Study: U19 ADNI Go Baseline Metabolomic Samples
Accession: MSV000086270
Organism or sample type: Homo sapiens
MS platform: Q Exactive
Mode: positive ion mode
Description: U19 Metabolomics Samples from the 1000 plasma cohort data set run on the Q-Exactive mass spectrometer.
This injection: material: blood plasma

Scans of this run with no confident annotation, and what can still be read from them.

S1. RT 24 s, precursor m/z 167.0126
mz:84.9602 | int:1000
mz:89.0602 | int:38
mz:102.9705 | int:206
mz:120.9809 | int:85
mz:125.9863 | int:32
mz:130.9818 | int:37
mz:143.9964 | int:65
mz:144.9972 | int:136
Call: Likely inorganic or metal-containing ion. (p = 0.80)

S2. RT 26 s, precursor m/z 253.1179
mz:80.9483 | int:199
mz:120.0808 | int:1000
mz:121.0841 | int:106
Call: [M+H]+ of C12H16N2O4; probably H-Phe-Ser-OH, NC(Cc1ccccc1)C(=O)NC(CO)C(=O)O or a near isomer. Likely class: Carboxylic acids and derivatives. (p = 0.73).
Ranked candidates for C12H16N2O4 [M+H]+: H-Phe-Ser-OH, NC(Cc1ccccc1)C(=O)NC(CO)C(=O)O 0.73; not listed 0.27

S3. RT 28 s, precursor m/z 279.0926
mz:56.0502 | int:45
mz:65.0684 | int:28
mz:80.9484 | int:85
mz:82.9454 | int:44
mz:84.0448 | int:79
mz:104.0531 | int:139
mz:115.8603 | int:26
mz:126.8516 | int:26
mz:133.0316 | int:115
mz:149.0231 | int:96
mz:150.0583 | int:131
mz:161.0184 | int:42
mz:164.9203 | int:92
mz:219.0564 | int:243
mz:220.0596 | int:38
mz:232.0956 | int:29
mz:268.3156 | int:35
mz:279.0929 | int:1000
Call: Ion formula probably C18H16OP+. This scan alone may not settle the call.
